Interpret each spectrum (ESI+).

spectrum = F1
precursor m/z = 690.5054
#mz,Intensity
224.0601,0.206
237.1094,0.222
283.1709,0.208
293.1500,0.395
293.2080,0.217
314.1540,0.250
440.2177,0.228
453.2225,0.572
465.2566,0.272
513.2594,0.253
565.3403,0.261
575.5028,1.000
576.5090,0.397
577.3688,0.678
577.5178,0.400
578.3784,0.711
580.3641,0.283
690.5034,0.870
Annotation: Ion formula probably C37H73NO8P+. Eluted at 10.9 min.

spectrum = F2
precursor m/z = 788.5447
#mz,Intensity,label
184.0773,0.966,
185.0767,0.095,
337.2707,0.067,
354.2927,0.051,
359.1699,0.053,
515.4066,0.062,C33H55O4+
575.5015,1.000,C37H67O4+
576.4990,0.532,C36H66NO4+
577.5107,0.051,
590.3915,0.061,
607.4775,0.058,
706.5021,0.062,C37H73NO9P+ loss of C5H6O
727.4595,0.064,
727.5236,0.054,C41H76O8P+ loss of CH3NO2
728.4874,0.074,C39H71NO9P+ loss of C3H8O
785.4919,0.067,
785.5703,0.063,
786.5849,0.083,
Annotation: Ion C42H79NO10P+, likely [M+H]+ of C42H78NO10P; structure open. Likely class: Glycerophospholipids. Confidence 0.83. Eluted at 11.2 min.
Possible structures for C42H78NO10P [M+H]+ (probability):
CCCCCC=CCC=CCCCCCCCC(=O)OC(COC(=O)CCCCCCCCCCCCCCC)COP(=O)(O)OCCNC(C)C(=O)O (28%)
none of these (72%)

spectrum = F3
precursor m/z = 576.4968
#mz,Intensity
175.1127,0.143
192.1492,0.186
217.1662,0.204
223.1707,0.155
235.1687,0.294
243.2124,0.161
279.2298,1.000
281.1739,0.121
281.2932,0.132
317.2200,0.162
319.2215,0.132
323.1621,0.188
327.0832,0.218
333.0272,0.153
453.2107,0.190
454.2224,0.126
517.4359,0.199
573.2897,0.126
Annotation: Ion formula probably C34H67NNaO4+. This ion alone may not settle the call. Eluted at 10.5 min.

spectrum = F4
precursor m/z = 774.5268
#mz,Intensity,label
171.0067,0.067,
184.0716,0.316,
239.2354,0.091,
249.2289,0.074,
340.2766,0.098,
356.7501,0.079,
378.7343,0.095,
509.7754,0.070,
573.4853,0.098,C37H65O4+
575.4981,1.000,
576.5049,0.448,
578.5118,0.068,
589.0294,0.077,
589.5123,0.826,
590.5156,0.350,
591.5157,0.123,
756.5620,0.068,
771.4988,0.084,
Annotation: Ion formula probably C41H77NO10P+. Likely class: Glycerophospholipids. Confidence 0.84. Eluted at 12.2 min.

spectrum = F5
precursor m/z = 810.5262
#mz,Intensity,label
261.2223,0.046,C18H29O+
263.2403,0.044,
597.4863,1.000,
598.4905,0.379,
599.4948,0.080,
750.5460,0.198,
751.5517,0.160,
752.5566,0.046,
Annotation: Tentatively the lipid PS 38:5 (C44H76NO10P, [M+H]+). Confidence 0.65. Eluted at 9.7 min.

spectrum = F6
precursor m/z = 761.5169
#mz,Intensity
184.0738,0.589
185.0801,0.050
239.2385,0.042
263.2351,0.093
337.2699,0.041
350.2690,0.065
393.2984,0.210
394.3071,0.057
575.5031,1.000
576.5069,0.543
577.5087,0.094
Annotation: Probably PS 34:2, C40H74NO10P, as [M+H]+. What was isolated is the M+1 isotope of that ion. Confidence 0.88. Eluted at 9.3 min.

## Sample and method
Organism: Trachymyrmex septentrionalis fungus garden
Mass spectrometer: maXis
Study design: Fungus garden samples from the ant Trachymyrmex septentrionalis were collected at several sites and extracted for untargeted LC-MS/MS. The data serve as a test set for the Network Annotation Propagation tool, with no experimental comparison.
Method: C18 reversed phase, ESI, maXis Q-TOF
Material: fungus garden
Extract: dichloromethane/methanol
Study: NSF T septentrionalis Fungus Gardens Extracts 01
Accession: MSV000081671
